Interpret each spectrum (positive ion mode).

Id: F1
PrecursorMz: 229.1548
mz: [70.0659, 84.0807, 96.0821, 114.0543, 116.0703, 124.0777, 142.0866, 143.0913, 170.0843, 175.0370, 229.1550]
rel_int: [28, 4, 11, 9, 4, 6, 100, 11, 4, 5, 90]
[M]+ of C11H21N2O3; best candidate, uncertain: Tmap, CC(C(=O)N1CCCC1C(=O)[O-])[N+](C)(C)C. Estimated probability 0.66. It comes off at 0.4 min.
Chance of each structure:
  Tmap, CC(C(=O)N1CCCC1C(=O)[O-])[N+](C)(C)C as [M]+ (66%)
  C[N+](C)(C)CCC(=O)N1CCCC1C(=O)O as [M]+ (in silico) (3%)
  none of these (31%)

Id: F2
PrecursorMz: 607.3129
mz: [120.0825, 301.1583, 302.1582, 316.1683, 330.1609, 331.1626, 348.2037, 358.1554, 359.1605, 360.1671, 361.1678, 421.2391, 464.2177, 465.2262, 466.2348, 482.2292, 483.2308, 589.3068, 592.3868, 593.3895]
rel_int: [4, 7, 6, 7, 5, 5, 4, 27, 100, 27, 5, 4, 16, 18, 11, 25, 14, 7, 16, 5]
C33H43N4O7+; most likely C33H42N4O7 as [M+H]+. No structure assigned. Estimated probability 0.90. It comes off at 3.9 min.

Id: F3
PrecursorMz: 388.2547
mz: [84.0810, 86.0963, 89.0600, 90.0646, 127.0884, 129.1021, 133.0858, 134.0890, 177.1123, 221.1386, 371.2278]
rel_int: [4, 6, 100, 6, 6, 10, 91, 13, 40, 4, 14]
Mass differences fit NH3 to 371.2278. [M+NH4]+ of C16H34O9, probably Octaethylene glycol, OCCOCCOCCOCCOCCOCCOCCOCCO. Likely class: Organooxygen compounds. Estimated probability 0.88. It comes off at 2.8 min.
Chance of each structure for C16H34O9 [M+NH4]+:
  Octaethylene glycol, OCCOCCOCCOCCOCCOCCOCCOCCO (88%)
  none of these (12%)

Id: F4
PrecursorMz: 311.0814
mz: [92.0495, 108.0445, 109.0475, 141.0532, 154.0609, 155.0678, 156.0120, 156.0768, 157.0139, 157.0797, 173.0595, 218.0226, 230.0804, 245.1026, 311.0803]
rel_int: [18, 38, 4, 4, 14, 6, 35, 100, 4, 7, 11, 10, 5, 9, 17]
[M+H]+ of C12H14N4O4S, probably Sulfadimethoxine, COc1cc(NS(=O)(=O)c2ccc(N)cc2)nc(OC)n1. Likely class: Benzene and substituted derivatives. Estimated probability 0.79. It comes off at 3.8 min.
Chance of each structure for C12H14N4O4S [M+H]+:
  Sulfadimethoxine, COc1cc(NS(=O)(=O)c2ccc(N)cc2)nc(OC)n1 (79%)
  sulphamoprine, COc1cc(OC)nc(NS(=O)(=O)c2ccc(N)cc2)n1 (9%)
  Sulfadoxine, COc1ncnc(NS(=O)(=O)c2ccc(N)cc2)c1OC (5%)
  none of these (7%)

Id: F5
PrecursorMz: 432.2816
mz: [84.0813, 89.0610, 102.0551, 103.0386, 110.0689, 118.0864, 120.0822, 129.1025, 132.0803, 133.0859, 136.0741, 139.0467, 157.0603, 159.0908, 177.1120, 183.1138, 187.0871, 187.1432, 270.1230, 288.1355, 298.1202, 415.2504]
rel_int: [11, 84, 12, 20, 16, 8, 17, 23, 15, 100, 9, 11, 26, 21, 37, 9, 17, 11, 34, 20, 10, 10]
Ion formula probably C18H42NO10+. This scan alone may not settle the call. It comes off at 3.0 min.

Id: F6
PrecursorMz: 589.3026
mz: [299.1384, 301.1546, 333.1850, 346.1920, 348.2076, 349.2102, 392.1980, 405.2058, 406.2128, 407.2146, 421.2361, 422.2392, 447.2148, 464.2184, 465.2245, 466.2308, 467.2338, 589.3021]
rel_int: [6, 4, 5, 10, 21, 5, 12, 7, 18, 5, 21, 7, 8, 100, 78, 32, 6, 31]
C33H41N4O6+; most likely C33H40N4O6 as [M+H]+. No structure assigned. Estimated probability 0.87. It comes off at 4.6 min.
Chance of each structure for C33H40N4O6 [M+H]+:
  CC=C1C(=CC2=NC(=Cc3[nH]c(CC4NC(=O)C(CC)=C4C)c(C)c3CCC(=O)O)C(CCC(=O)O)=C2C)NC(=O)C1C (in silico) (13%)
  none of these (87%)

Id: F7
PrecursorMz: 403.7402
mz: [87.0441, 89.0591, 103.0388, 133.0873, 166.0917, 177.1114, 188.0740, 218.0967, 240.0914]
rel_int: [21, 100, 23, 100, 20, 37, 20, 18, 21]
Small ions: 103.0388 C4H7O3+, 87.0441 C4H7O2+. It comes off at 3.7 min.

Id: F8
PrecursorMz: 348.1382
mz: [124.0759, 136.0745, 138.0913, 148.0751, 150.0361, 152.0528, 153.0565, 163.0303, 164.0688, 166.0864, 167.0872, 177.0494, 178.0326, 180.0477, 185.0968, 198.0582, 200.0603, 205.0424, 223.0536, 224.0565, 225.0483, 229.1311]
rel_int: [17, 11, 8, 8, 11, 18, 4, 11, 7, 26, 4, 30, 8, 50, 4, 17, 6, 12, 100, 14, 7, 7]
Small ions: 166.0864 C9H12NO2+, 138.0913 C8H12NO+, 124.0759 C7H10NO+. It comes off at 4.2 min.

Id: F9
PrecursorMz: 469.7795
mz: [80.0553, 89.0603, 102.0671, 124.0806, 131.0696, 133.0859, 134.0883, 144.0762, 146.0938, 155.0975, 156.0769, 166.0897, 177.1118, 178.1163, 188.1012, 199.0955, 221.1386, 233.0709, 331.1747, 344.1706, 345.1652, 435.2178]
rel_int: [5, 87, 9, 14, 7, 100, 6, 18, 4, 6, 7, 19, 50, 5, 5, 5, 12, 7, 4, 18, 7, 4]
Small ions: 156.0769 C6H10N3O2+, 133.0859 C6H13O3+, 89.0603 C4H9O2+. Commonly read as 133.0859 (polyethylene glycol unit), 89.0603 (polyethylene glycol unit), though other structures fit. It comes off at 3.8 min.

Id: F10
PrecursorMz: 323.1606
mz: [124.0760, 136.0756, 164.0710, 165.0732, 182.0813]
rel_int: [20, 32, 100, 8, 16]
Ion formula probably C16H23N2O5+. Estimated probability 0.51. It comes off at 3.2 min.

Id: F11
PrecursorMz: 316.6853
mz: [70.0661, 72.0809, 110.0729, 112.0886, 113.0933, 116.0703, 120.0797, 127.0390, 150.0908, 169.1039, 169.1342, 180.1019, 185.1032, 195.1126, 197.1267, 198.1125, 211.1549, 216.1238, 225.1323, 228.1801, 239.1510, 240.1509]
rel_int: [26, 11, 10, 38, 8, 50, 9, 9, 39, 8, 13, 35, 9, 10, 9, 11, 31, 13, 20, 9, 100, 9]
Small ions: 116.0703 C5H10NO2+, 72.0809 C4H10N+. It comes off at 2.4 min.

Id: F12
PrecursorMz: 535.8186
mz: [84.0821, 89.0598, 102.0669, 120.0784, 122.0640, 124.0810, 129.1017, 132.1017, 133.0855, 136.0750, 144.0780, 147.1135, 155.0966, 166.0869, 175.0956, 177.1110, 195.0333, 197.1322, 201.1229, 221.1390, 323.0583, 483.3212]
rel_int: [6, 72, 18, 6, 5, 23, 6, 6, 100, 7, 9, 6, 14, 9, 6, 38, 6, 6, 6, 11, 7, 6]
Small ions: 166.0869 C9H12NO2+, 133.0855 C6H13O3+, 132.1017 C6H14NO2+, 89.0598 C4H9O2+. Commonly read as 133.0855 (polyethylene glycol unit), 89.0598 (polyethylene glycol unit), though other structures fit. It comes off at 4.0 min.

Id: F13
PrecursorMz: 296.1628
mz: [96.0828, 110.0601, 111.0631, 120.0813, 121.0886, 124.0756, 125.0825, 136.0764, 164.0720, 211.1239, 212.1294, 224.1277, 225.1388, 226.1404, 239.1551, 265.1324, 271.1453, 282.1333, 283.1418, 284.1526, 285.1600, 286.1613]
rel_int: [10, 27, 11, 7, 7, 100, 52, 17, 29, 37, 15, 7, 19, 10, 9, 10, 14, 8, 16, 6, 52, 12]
Small ions: 125.0825 C5H9N4+, 124.0756 C7H10NO+, 120.0813 C8H10N+, 110.0601 C6H8NO+. It comes off at 4.1 min.

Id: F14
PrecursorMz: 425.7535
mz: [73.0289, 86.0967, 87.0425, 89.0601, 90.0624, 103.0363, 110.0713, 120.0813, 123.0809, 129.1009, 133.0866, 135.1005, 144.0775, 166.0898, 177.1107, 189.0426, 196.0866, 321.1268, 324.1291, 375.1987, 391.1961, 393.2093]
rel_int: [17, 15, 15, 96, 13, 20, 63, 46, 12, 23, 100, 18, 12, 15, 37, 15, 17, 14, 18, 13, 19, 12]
Small ions: 123.0809 C8H11O+, 120.0813 C8H10N+, 110.0713 C5H8N3+, 89.0601 C4H9O2+, 86.0967 C5H12N+, 73.0289 C3H5O2+. Commonly read as 120.0813 (phenylalanine immonium), 110.0713 (histidine immonium), 89.0601 (polyethylene glycol unit), though other structures fit. It comes off at 3.7 min.

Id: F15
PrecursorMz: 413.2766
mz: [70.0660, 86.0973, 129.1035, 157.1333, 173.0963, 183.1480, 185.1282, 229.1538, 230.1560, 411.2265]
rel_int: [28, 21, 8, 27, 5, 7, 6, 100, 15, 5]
C20H37N4O5+; most likely C20H36N4O5 as [M+H]+. No structure assigned. It comes off at 3.3 min.

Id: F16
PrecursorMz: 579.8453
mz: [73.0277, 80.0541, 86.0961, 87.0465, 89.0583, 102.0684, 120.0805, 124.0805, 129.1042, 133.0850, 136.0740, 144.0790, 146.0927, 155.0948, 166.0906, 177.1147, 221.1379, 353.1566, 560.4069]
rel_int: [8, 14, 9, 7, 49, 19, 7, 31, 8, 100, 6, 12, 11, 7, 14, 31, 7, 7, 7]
Small ions: 146.0927 C5H12N3O2+, 120.0805 C8H10N+, 86.0961 C5H12N+. It comes off at 4.1 min.

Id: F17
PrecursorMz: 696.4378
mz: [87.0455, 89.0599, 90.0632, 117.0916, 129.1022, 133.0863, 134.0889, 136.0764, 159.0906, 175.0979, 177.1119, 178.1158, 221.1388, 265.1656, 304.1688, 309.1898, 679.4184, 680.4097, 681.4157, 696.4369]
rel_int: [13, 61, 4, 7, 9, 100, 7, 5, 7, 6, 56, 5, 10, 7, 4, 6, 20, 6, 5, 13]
[M+NH4]+ of C30H62O16, probably HO-PEG15-OH, OCCOCCOCCOCCOCCOCCOCCOCCOCCOCCOCCOCCOCCOCCOCCO. Likely class: Organooxygen compounds. Estimated probability 0.73. It comes off at 3.6 min.
Chance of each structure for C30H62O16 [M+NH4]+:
  HO-PEG15-OH, OCCOCCOCCOCCOCCOCCOCCOCCOCCOCCOCCOCCOCCOCCOCCO (73%)
  none of these (27%)

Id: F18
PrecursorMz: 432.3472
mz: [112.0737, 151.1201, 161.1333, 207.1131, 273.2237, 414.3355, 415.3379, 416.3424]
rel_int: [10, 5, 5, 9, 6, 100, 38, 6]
Mass differences fit H2O to 414.3355. Composition C27H46NO3+; not identified further. This scan alone may not settle the call. It comes off at 4.5 min.

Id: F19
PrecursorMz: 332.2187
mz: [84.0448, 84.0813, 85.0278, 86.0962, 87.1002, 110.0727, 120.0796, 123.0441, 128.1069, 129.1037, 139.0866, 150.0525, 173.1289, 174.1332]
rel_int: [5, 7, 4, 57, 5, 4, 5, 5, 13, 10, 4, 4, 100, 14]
[M+H]+ of C15H29N3O5; a weak lead is Ser-Ile-Leu, CCC(C)C(NC(=O)C(N)CO)C(=O)NC(CC(C)C)C(=O)O or something close to it. Likely class: Carboxylic acids and derivatives. Estimated probability 0.51. It comes off at 2.9 min.
Chance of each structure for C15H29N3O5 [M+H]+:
  Ser-Ile-Ile, CCC(C)C(NC(=O)C(NC(=O)C(N)CO)C(C)CC)C(=O)O (16%)
  Ser-Ile-Leu, CCC(C)C(NC(=O)C(N)CO)C(=O)NC(CC(C)C)C(=O)O (10%)
  Ser-Leu-Leu, CC(C)CC(NC(=O)C(CC(C)C)NC(=O)C(N)CO)C(=O)O (4%)
  Ser-Leu-Ile, CCC(C)C(NC(=O)C(CC(C)C)NC(=O)C(N)CO)C(=O)O (4%)
  none of these (66%)

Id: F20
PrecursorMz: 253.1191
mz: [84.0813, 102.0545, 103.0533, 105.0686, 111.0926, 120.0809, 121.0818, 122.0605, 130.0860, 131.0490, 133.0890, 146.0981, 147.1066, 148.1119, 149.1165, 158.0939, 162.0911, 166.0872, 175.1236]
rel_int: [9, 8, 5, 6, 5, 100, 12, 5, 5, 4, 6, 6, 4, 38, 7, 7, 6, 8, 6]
[M+H]+ of C12H16N2O4; a weak lead is Ser-phe, NC(CO)C(=O)NC(Cc1ccccc1)C(=O)O or something close to it. Likely class: Carboxylic acids and derivatives. Estimated probability 0.65. It comes off at 0.8 min.
Chance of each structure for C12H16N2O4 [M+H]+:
  Ser-phe, NC(CO)C(=O)NC(Cc1ccccc1)C(=O)O (38%)
  H-Phe-Ser-OH, NC(Cc1ccccc1)C(=O)NC(CO)C(=O)O (3%)
  none of these (59%)

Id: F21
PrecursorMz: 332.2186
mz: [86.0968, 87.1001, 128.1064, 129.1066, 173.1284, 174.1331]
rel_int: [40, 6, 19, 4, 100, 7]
[M+H]+ of C15H29N3O5; a weak lead is Ser-Ile-Leu, CCC(C)C(NC(=O)C(N)CO)C(=O)NC(CC(C)C)C(=O)O or something close to it. Likely class: Carboxylic acids and derivatives. Estimated probability 0.51. It comes off at 2.9 min.
Chance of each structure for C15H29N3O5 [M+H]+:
  Ser-Ile-Ile, CCC(C)C(NC(=O)C(NC(=O)C(N)CO)C(C)CC)C(=O)O (16%)
  Ser-Ile-Leu, CCC(C)C(NC(=O)C(N)CO)C(=O)NC(CC(C)C)C(=O)O (10%)
  Ser-Leu-Leu, CC(C)CC(NC(=O)C(CC(C)C)NC(=O)C(N)CO)C(=O)O (4%)
  Ser-Leu-Ile, CCC(C)C(NC(=O)C(CC(C)C)NC(=O)C(N)CO)C(=O)O (4%)
  none of these (66%)

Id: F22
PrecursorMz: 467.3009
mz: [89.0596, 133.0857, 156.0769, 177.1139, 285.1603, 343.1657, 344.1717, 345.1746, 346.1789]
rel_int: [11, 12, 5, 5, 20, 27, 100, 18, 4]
Small ions: 156.0769 C6H10N3O2+, 133.0857 C6H13O3+, 89.0596 C4H9O2+. It comes off at 3.9 min.

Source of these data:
Sample origin: Homo sapiens
MS platform: maXis
Preparation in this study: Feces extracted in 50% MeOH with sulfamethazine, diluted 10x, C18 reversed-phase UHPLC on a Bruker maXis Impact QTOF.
Material: feces
Clinical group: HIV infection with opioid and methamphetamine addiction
Method: C18 RP-UHPLC, Bruker maXis Impact
Treatment: with buffer
Extract: 50% methanol
Study: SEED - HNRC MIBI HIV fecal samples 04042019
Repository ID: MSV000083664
